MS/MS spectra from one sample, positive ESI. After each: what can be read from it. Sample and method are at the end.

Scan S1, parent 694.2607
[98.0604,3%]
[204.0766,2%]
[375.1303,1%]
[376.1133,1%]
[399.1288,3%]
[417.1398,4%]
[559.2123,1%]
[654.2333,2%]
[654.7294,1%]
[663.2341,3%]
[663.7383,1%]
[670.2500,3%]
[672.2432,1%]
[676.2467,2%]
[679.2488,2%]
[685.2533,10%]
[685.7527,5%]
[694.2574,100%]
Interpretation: Low-mass fragments fit 98.0604 C5H8NO+. Formula: undetermined. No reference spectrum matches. Energy setting: 30.

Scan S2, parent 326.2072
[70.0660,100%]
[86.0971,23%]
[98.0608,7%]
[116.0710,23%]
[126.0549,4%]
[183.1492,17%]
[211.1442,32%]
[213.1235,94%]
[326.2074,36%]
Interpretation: Tentatively Ile-Pro-Pro, CCC(C)C(N)C(=O)N1CCCC1C(=O)N1CCCC1C(=O)O or a related isomer (C16H27N3O4, [M+H]+). Class: Polypeptides. Energy setting: 30.
Ranked candidates for C16H27N3O4 [M+H]+: Ile-Pro-Pro, CCC(C)C(N)C(=O)N1CCCC1C(=O)N1CCCC1C(=O)O, p=0.57 | Leu-Pro-Pro, CC(C)CC(N)C(=O)N1CCCC1C(=O)N1CCCC1C(=O)O, p=0.13 | not listed, p=0.30
Fragment ions: m/z 70.0660 C4H8N+ | m/z 86.0971 C5H12N+ | m/z 98.0608 C5H8NO+ | m/z 116.0710 C5H10NO2+ | m/z 126.0549 C6H8NO2+ | m/z 183.1492 C10H19N2O+ | m/z 211.1442 C11H19N2O2+ | m/z 213.1235 C10H17N2O3+ | m/z 326.2074 C16H28N3O4+ (precursor)

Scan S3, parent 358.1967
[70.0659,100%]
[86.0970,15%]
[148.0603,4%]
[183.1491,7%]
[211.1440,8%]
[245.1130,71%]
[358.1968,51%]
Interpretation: Tentatively Ile-Pro-Glu, CCC(C)C(N)C(=O)N1CCCC1C(=O)NC(CCC(=O)O)C(=O)O or a related isomer (C16H27N3O6, [M+H]+). Energy setting: 30.
Ranked candidates for C16H27N3O6 [M+H]+: Ile-Pro-Glu, CCC(C)C(N)C(=O)N1CCCC1C(=O)NC(CCC(=O)O)C(=O)O, p=0.13 | Leu-Pro-Glu, CC(C)CC(N)C(=O)N1CCCC1C(=O)NC(CCC(=O)O)C(=O)O, p=0.10 | not listed, p=0.77
Fragment ions: m/z 70.0659 C4H8N+ | m/z 86.0970 C5H12N+ | m/z 183.1491 C10H19N2O+ | m/z 211.1440 C11H19N2O2+ | m/z 245.1130 C10H17N2O5+ | m/z 358.1968 C16H28N3O6+ (precursor)

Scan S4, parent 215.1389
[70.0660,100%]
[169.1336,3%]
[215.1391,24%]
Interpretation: Tentatively H-Pro-Val-OH, CC(C)C(NC(=O)C1CCCN1)C(=O)O or a related isomer (C10H18N2O3, [M+H]+). Energy setting: 30.
Ranked candidates for C10H18N2O3 [M+H]+: H-Pro-Val-OH, CC(C)C(NC(=O)C1CCCN1)C(=O)O, p=0.64 | not listed, p=0.36
Fragment ions: m/z 70.0660 C4H8N+ | m/z 215.1391 C10H19N2O3+ (precursor)

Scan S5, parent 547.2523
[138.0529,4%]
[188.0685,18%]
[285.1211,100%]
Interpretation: The ion is C28H36N4NaO6+. Another ion of the same compound would help confirm this. Energy setting: 30.
Fragment ions: m/z 188.0685 C9H11NNaO2+ | m/z 285.1211 C14H18N2NaO3+

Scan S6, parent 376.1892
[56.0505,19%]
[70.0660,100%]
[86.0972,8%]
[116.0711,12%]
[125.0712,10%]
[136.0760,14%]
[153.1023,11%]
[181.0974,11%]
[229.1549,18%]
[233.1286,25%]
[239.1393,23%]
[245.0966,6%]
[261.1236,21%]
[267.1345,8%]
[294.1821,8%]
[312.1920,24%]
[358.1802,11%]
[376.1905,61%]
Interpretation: C16H30N3O5S+; most likely C16H29N3O5S as [M+H]+. No structure assigned. Energy setting: 30.
Fragment ions: m/z 56.0505 C3H6N+ | m/z 70.0660 C4H8N+ | m/z 86.0972 C5H12N+ | m/z 116.0711 C5H10NO2+ | m/z 125.0712 C6H9N2O+ | m/z 136.0760 C8H10NO+ | m/z 153.1023 C8H13N2O+ | m/z 181.0974 C9H13N2O2+ | m/z 229.1549 C11H21N2O3+ | m/z 233.1286 C13H17N2O2+ | m/z 239.1393 C12H19N2O3+ | m/z 245.0966 C10H17N2O3S+ | m/z 261.1236 C14H17N2O3+ | m/z 267.1345 C13H19N2O4+ | m/z 294.1821 C15H24N3O3+ | m/z 312.1920 C15H26N3O4+ | m/z 358.1802 C16H28N3O4S+ | m/z 376.1905 C16H30N3O5S+ (precursor)

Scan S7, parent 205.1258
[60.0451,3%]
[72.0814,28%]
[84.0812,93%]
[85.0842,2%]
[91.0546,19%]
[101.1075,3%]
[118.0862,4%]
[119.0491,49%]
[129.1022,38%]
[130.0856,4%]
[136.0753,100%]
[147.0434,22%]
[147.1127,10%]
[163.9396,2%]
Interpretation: Low-mass fragments fit 129.1022 C6H13N2O+. Formula: undetermined. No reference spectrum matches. Energy setting: 30.

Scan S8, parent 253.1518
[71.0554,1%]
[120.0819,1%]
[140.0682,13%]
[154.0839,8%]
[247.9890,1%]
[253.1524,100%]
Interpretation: Best ion formula, uncertain: C11H22N2NaO3+. Class: Carboxylic acids and derivatives. Energy setting: 30.
Ranked candidates for C11H22N2O3 [M+Na]+: Leucylvaline, CC(C)CC(N)C(=O)NC(C(=O)O)C(C)C, p=0.13 | not listed, p=0.87
Fragment ions: m/z 120.0819 C8H10N+ | m/z 140.0682 C5H11NNaO2+ | m/z 154.0839 C6H13NNaO2+ | m/z 253.1524 C11H22N2NaO3+ (precursor)

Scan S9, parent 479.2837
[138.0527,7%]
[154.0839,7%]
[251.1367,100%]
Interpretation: The ion is C22H40N4NaO6+. Energy setting: 30.
Fragment ions: m/z 138.0527 C5H9NNaO2+ | m/z 154.0839 C6H13NNaO2+ | m/z 251.1367 C11H20N2NaO3+

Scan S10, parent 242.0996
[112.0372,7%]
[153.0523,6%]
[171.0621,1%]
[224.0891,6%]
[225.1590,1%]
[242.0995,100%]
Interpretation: Likely pantothenic acid, CC(C)(CO)C(O)C(=O)NCCC(=O)O (C9H17NO5, [M+Na]+). Energy setting: 30.
Ranked candidates for C9H17NO5 [M+Na]+: pantothenic acid, CC(C)(CO)C(O)C(=O)NCCC(=O)O, p=0.85 | not listed, p=0.15
Fragment ions: m/z 112.0372 C3H7NNaO2+ | m/z 153.0523 C6H10NaO3+ | m/z 171.0621 C6H12NaO4+ | m/z 224.0891 C9H15NNaO4+ | m/z 242.0995 C9H17NNaO5+ (precursor)

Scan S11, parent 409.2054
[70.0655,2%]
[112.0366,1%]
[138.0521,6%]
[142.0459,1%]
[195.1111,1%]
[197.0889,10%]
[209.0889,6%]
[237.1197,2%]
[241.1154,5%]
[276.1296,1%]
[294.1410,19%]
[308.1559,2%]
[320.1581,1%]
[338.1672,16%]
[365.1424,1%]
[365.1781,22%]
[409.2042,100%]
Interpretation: C17H30N4NaO6+; most likely C17H30N4O6 as [M+Na]+. No structure assigned. Energy setting: 30.

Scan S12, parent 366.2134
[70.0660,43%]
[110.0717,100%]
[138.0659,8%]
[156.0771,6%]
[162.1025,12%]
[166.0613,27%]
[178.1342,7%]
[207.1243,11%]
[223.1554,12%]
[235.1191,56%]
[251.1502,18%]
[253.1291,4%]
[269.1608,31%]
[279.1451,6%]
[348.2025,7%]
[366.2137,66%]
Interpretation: Tentatively CCC(C)C(NC(=O)C(Cc1cnc[nH]1)NC(=O)C1CCCN1)C(=O)O or a related isomer (C17H27N5O4, [M+H]+). Class: Carboxylic acids and derivatives. Energy setting: 30.
Ranked candidates for C17H27N5O4 [M+H]+: CC(C)CC(NC(=O)C(Cc1cnc[nH]1)NC(=O)C1CCCN1)C(=O)O, p=0.29 | CCC(C)C(NC(=O)C(Cc1cnc[nH]1)NC(=O)C1CCCN1)C(=O)O, p=0.14 | not listed, p=0.57
Fragment ions: m/z 70.0660 C4H8N+ | m/z 110.0717 C5H8N3+ | m/z 138.0659 C6H8N3O+ | m/z 156.0771 C6H10N3O2+ | m/z 162.1025 C9H12N3+ | m/z 166.0613 C7H8N3O2+ | m/z 178.1342 C10H16N3+ | m/z 207.1243 C10H15N4O+ | m/z 223.1554 C11H19N4O+ | m/z 235.1191 C11H15N4O2+ | m/z 251.1502 C12H19N4O2+ | m/z 269.1608 C12H21N4O3+ | m/z 279.1451 C13H19N4O3+ | m/z 366.2137 C17H28N5O4+ (precursor)

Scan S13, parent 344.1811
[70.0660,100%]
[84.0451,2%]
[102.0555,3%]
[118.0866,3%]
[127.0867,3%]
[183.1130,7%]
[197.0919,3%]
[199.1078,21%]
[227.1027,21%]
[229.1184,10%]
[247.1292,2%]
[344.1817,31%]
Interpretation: [M+H]+ of C15H25N3O6; probably Pro-Glu-Val, CC(C)C(NC(=O)C(CCC(=O)O)NC(=O)C1CCCN1)C(=O)O or a near isomer. Class: Carboxylic acids and derivatives. Energy setting: 30.
Ranked candidates for C15H25N3O6 [M+H]+: Pro-Glu-Val, CC(C)C(NC(=O)C(CCC(=O)O)NC(=O)C1CCCN1)C(=O)O, p=0.77 | not listed, p=0.23
Fragment ions: m/z 70.0660 C4H8N+ | m/z 183.1130 C9H15N2O2+ | m/z 199.1078 C9H15N2O3+ | m/z 227.1027 C10H15N2O4+ | m/z 229.1184 C10H17N2O4+ | m/z 344.1817 C15H26N3O6+ (precursor)

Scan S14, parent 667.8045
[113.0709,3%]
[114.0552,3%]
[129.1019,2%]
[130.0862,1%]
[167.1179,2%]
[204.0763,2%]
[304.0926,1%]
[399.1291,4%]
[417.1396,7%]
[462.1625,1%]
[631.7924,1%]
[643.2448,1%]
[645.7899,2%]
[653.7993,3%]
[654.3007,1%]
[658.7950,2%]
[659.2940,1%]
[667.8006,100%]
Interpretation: Low-mass fragments fit 167.1179 C9H15N2O+, 130.0862 C6H12NO2+, 114.0552 C5H8NO2+, 113.0709 C5H9N2O+. Formula: undetermined. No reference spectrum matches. Energy setting: 30.

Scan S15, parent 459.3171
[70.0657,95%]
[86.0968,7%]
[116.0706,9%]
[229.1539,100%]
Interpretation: Best ion formula, uncertain: C22H43N4O6+. The call may need more than this one scan. Energy setting: 30.

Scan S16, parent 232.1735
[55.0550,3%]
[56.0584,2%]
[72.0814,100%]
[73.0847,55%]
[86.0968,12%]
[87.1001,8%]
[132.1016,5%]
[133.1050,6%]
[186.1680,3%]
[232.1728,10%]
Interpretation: Tentatively H-Ile-Val-OH, CCC(C)C(N)C(=O)NC(C(=O)O)C(C)C or a related isomer (C11H22N2O3, [M+H]+). Class: Carboxylic acids and derivatives. The selected precursor is its M+1 isotope peak. Energy setting: 30.

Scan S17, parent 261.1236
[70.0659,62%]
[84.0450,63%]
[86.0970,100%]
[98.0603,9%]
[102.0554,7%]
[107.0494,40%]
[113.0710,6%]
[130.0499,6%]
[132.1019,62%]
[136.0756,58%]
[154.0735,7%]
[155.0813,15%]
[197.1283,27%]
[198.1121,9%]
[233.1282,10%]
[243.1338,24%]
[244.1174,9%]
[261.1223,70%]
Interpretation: [M+H]+ of C14H16N2O3; probably cyclo(tyrosyl-prolyl), O=C1NC(Cc2ccc(O)cc2)C(=O)N2CCCC12 or a near isomer. Energy setting: 30.
Ranked candidates for C14H16N2O3 [M+H]+: cyclo(tyrosyl-prolyl), O=C1NC(Cc2ccc(O)cc2)C(=O)N2CCCC12, p=0.88 | O=C1NC2CCCN(C2=O)C1Cc1ccc(O)cc1, p=0.05 | not listed, p=0.07
Fragment ions: m/z 70.0659 C4H8N+ | m/z 84.0450 C4H6NO+ | m/z 86.0970 C5H12N+ | m/z 98.0603 C5H8NO+ | m/z 102.0554 C4H8NO2+ | m/z 107.0494 C7H7O+ | m/z 113.0710 C5H9N2O+ | m/z 130.0499 C5H8NO3+ | m/z 136.0756 C8H10NO+ | m/z 155.0813 C7H11N2O2+ | m/z 233.1282 C13H17N2O2+ | m/z 261.1223 C14H17N2O3+ (precursor)

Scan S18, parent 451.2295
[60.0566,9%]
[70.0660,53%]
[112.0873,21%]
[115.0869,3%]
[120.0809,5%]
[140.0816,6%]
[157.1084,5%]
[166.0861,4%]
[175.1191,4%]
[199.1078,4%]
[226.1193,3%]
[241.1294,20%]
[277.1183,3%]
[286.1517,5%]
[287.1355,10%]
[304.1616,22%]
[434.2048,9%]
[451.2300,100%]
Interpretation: Tentatively Arg-Phe-Glu, NC(N)=NCCCC(N)C(=O)NC(Cc1ccccc1)C(=O)NC(CCC(=O)O)C(=O)O or a related isomer (C20H30N6O6, [M+H]+). Energy setting: 30.
Fragment ions: m/z 70.0660 C4H8N+ | m/z 112.0873 C5H10N3+ | m/z 115.0869 C5H11N2O+ | m/z 120.0809 C8H10N+ | m/z 140.0816 C6H10N3O+ | m/z 157.1084 C6H13N4O+ | m/z 166.0861 C9H12NO2+ | m/z 175.1191 C6H15N4O2+ | m/z 199.1078 C9H15N2O3+ | m/z 226.1193 C10H16N3O3+ | m/z 241.1294 C10H17N4O3+ | m/z 277.1183 C14H17N2O4+ | m/z 286.1517 C11H20N5O4+ | m/z 287.1355 C11H19N4O5+ | m/z 304.1616 C11H22N5O5+ | m/z 434.2048 C20H28N5O6+ | m/z 451.2300 C20H31N6O6+ (precursor)

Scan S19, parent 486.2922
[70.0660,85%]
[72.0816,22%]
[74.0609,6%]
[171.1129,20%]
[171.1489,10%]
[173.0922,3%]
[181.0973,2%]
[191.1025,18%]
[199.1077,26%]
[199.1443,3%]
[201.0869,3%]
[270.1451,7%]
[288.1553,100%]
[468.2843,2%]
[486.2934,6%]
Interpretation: Low-mass fragments fit 171.1489 C9H19N2O+, 171.1129 C8H15N2O2+. Formula: undetermined. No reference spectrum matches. Energy setting: 30.

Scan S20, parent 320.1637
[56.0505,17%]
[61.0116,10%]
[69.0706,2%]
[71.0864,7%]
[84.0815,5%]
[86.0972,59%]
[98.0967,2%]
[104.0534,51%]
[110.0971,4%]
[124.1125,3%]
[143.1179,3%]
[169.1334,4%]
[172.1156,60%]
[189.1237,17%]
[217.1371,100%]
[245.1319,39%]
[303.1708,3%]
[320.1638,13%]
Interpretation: Tentatively Met-Leu-Gly, CSCCC(N)C(=O)NC(CC(C)C)C(=O)NCC(=O)O or a related isomer (C13H25N3O4S, [M+H]+). Class: Carboxylic acids and derivatives. Energy setting: 30.
Ranked candidates for C13H25N3O4S [M+H]+: Met-Leu-Gly, CSCCC(N)C(=O)NC(CC(C)C)C(=O)NCC(=O)O, p=0.19 | Met-Ile-Gly, CCC(C)C(NC(=O)C(N)CCSC)C(=O)NCC(=O)O, p=0.11 | not listed, p=0.70
Fragment ions: m/z 56.0505 C3H6N+ | m/z 61.0116 C2H5S+ | m/z 71.0864 C5H11+ | m/z 84.0815 C5H10N+ | m/z 86.0972 C5H12N+ | m/z 104.0534 C4H10NS+ | m/z 110.0971 C7H12N+ | m/z 172.1156 C9H18NS+ | m/z 189.1237 C8H17N2O3+ | m/z 217.1371 C10H21N2OS+ | m/z 245.1319 C11H21N2O2S+ | m/z 320.1638 C13H26N3O4S+ (precursor)

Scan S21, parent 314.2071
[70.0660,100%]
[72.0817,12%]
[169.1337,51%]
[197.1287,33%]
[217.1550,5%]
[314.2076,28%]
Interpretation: [M+H]+ of C15H27N3O4; probably Pro-Val-Val, CC(C)C(NC(=O)C(NC(=O)C1CCCN1)C(C)C)C(=O)O or a near isomer. Class: Polypeptides. Energy setting: 30.
Ranked candidates for C15H27N3O4 [M+H]+: Pro-Val-Val, CC(C)C(NC(=O)C(NC(=O)C1CCCN1)C(C)C)C(=O)O, p=0.75 | not listed, p=0.25
Fragment ions: m/z 70.0660 C4H8N+ | m/z 72.0817 C4H10N+ | m/z 169.1337 C9H17N2O+ | m/z 197.1287 C10H17N2O2+ | m/z 217.1550 C10H21N2O3+ | m/z 314.2076 C15H28N3O4+ (precursor)

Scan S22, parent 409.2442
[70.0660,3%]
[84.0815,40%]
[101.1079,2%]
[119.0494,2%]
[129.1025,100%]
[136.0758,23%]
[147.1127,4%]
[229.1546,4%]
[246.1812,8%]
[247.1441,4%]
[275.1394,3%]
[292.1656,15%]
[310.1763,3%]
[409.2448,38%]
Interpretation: Tentatively Tyr-Lys-Val, CC(C)C(NC(=O)C(CCCCN)NC(=O)C(N)Cc1ccc(O)cc1)C(=O)O or a related isomer (C20H32N4O5, [M+H]+). Class: Polypeptides. Energy setting: 30.
Ranked candidates for C20H32N4O5 [M+H]+: Tyr-Lys-Val, CC(C)C(NC(=O)C(CCCCN)NC(=O)C(N)Cc1ccc(O)cc1)C(=O)O, p=0.52 | not listed, p=0.48
Fragment ions: m/z 84.0815 C5H10N+ | m/z 129.1025 C6H13N2O+ | m/z 136.0758 C8H10NO+ | m/z 246.1812 C11H24N3O3+ | m/z 292.1656 C15H22N3O3+ | m/z 409.2448 C20H33N4O5+ (precursor)

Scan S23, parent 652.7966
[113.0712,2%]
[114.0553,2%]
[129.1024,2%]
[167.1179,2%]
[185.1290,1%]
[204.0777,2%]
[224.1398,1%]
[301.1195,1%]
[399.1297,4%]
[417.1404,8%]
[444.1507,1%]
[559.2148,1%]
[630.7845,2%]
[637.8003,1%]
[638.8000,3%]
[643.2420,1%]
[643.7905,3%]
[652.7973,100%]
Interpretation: Low-mass fragments fit 167.1179 C9H15N2O+, 129.1024 C6H13N2O+, 114.0553 C5H8NO2+, 113.0712 C5H9N2O+. Formula: undetermined. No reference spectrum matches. Energy setting: 30.

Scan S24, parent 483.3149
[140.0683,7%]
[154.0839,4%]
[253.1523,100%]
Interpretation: Tentatively H-Ile-Val-OH, CCC(C)C(N)C(=O)NC(C(=O)O)C(C)C or a related isomer (C11H22N2O3, [2M+Na]+). Class: Carboxylic acids and derivatives. Another ion of the same compound would help confirm this. Energy setting: 30.
Fragment ions: m/z 140.0683 C5H11NNaO2+ | m/z 154.0839 C6H13NNaO2+ | m/z 253.1523 C11H22N2NaO3+

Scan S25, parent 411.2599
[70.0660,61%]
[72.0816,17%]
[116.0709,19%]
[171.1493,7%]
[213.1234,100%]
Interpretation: [M+H]+ of C20H34N4O5; probably CC(C)C(N)C(=O)NC(C(=O)N1CCCC1C(=O)N1CCCC1C(=O)O)C(C)C or a near isomer. Class: Polypeptides. Energy setting: 30.
Ranked candidates for C20H34N4O5 [M+H]+: CC(C)C(N)C(=O)NC(C(=O)N1CCCC1C(=O)N1CCCC1C(=O)O)C(C)C, p=0.76 | not listed, p=0.24
Fragment ions: m/z 70.0660 C4H8N+ | m/z 72.0816 C4H10N+ | m/z 116.0709 C5H10NO2+ | m/z 171.1493 C9H19N2O+ | m/z 213.1234 C10H17N2O3+
